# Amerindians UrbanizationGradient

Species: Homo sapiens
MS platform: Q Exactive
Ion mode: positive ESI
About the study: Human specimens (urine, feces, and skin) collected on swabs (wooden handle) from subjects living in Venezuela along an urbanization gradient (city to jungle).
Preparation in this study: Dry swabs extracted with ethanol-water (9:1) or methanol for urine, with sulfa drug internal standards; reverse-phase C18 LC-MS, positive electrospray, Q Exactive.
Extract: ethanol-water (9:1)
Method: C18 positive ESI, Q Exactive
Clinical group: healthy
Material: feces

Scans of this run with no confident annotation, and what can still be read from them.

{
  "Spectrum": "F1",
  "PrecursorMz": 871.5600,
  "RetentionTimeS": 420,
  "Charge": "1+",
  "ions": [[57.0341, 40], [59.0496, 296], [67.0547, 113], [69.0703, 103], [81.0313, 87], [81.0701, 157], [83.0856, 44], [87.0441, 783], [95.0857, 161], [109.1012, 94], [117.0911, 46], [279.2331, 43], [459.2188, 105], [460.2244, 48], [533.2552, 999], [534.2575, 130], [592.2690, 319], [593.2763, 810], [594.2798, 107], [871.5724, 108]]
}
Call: By mass alone: 109.1012 C8H13+, 95.0857 C7H11+, 87.0441 C4H7O2+, 81.0701 C6H9+, 69.0703 C5H9+, 67.0547 C5H7+, 59.0496 C3H7O+.

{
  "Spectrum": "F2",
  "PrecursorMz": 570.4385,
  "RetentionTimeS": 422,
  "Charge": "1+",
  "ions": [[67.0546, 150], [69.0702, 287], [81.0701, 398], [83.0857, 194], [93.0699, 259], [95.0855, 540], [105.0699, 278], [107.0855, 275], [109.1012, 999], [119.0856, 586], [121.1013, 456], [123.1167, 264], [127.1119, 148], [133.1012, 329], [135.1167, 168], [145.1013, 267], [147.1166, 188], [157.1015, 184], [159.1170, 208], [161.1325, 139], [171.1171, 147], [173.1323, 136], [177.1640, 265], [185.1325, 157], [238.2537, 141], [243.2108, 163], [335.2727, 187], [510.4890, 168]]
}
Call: By mass alone: 173.1323 C13H17+, 171.1171 C13H15+, 161.1325 C12H17+, 159.1170 C12H15+, 157.1015 C12H13+, 147.1166 C11H15+, 145.1013 C11H13+, 133.1012 C10H13+, 123.1167 C9H15+, 119.0856 C9H11+, 109.1012 C8H13+, 107.0855 C8H11+, 105.0699 C8H9+, 95.0855 C7H11+, 93.0699 C7H9+, 83.0857 C6H11+, 81.0701 C6H9+, 69.0702 C5H9+, 67.0546 C5H7+. Ranked ion formulas (unconfirmed): C32H60NO7+ 0.11.

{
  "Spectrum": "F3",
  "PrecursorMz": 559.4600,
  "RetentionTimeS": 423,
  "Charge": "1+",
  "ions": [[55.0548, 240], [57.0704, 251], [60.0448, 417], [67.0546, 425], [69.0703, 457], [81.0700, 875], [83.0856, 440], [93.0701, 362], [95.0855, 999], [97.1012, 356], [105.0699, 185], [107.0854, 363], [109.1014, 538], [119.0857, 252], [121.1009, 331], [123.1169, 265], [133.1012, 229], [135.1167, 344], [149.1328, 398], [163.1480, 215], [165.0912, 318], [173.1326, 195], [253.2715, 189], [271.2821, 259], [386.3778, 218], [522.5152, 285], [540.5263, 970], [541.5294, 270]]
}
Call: By mass alone: 173.1326 C13H17+, 163.1480 C12H19+, 149.1328 C11H17+, 133.1012 C10H13+, 123.1169 C9H15+, 119.0857 C9H11+, 109.1014 C8H13+, 107.0854 C8H11+, 105.0699 C8H9+, 97.1012 C7H13+, 95.0855 C7H11+, 93.0701 C7H9+, 83.0856 C6H11+, 81.0700 C6H9+, 69.0703 C5H9+, 67.0546 C5H7+, 60.0448 C2H6NO+, 57.0704 C4H9+, 55.0548 C4H7+.

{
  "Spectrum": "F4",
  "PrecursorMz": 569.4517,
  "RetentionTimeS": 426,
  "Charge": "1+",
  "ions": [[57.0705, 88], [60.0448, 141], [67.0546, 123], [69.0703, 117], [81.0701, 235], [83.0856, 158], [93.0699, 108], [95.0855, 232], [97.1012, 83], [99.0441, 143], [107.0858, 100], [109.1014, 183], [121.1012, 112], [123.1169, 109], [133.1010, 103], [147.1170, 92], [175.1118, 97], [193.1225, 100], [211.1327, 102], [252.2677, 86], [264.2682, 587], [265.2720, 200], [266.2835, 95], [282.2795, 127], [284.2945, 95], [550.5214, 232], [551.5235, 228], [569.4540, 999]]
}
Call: By mass alone: 147.1170 C11H15+, 133.1010 C10H13+, 123.1169 C9H15+, 109.1014 C8H13+, 107.0858 C8H11+, 97.1012 C7H13+, 95.0855 C7H11+, 93.0699 C7H9+, 83.0856 C6H11+, 81.0701 C6H9+, 69.0703 C5H9+, 67.0546 C5H7+, 60.0448 C2H6NO+, 57.0705 C4H9+. Ranked ion formulas (unconfirmed): C32H61N2O6+ 0.16.

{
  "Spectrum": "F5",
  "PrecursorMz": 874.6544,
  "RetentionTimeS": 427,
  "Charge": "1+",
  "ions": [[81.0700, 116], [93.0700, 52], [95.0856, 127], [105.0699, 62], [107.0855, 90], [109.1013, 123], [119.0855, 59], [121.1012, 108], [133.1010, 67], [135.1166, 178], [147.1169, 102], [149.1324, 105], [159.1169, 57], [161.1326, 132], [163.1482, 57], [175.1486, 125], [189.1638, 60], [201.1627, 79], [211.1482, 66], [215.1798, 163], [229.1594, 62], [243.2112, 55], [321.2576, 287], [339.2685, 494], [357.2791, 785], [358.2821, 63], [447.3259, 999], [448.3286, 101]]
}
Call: By mass alone: 163.1482 C12H19+, 161.1326 C12H17+, 159.1169 C12H15+, 149.1324 C11H17+, 147.1169 C11H15+, 133.1010 C10H13+, 119.0855 C9H11+, 109.1013 C8H13+, 107.0855 C8H11+, 105.0699 C8H9+, 95.0856 C7H11+, 93.0700 C7H9+, 81.0700 C6H9+.

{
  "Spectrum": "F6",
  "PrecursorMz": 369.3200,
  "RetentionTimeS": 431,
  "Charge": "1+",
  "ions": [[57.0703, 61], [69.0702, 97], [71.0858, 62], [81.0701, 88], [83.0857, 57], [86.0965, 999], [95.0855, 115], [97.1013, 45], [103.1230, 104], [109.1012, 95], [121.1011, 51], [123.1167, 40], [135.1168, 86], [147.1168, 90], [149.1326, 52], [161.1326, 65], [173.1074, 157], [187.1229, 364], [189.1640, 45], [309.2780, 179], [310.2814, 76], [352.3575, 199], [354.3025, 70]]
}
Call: By mass alone: 161.1326 C12H17+, 149.1326 C11H17+, 147.1168 C11H15+, 109.1012 C8H13+, 103.1230 C5H15N2+, 95.0855 C7H11+, 86.0965 C5H12N+, 83.0857 C6H11+, 81.0701 C6H9+, 71.0858 C5H11+, 69.0702 C5H9+, 57.0703 C4H9+.

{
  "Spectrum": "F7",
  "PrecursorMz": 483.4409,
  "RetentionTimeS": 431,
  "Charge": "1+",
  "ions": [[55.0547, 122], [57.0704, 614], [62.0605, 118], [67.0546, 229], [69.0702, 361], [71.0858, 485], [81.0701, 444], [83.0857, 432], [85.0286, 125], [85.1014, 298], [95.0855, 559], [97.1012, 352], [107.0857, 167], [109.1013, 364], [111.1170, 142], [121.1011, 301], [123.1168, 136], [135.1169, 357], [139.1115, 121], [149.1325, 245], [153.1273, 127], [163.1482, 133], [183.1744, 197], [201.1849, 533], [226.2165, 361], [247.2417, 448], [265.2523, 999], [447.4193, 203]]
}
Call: Neutral losses: 2 H2O to 447.4193. By mass alone: 163.1482 C12H19+, 149.1325 C11H17+, 123.1168 C9H15+, 111.1170 C8H15+, 109.1013 C8H13+, 107.0857 C8H11+, 97.1012 C7H13+, 95.0855 C7H11+, 85.1014 C6H13+, 85.0286 C4H5O2+, 83.0857 C6H11+, 81.0701 C6H9+, 71.0858 C5H11+, 69.0702 C5H9+, 67.0546 C5H7+, 62.0605 C2H8NO+, 57.0704 C4H9+, 55.0547 C4H7+.

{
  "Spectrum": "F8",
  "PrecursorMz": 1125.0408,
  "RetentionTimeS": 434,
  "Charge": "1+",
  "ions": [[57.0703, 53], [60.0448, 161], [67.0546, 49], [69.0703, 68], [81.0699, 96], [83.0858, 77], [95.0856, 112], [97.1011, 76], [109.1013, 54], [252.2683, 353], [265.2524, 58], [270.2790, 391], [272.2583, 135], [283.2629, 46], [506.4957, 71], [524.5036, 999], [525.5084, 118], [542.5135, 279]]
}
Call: The ion is C68H138N3O8+. This ion alone may not settle the call. Much of the strong signal is not assigned to this ion.
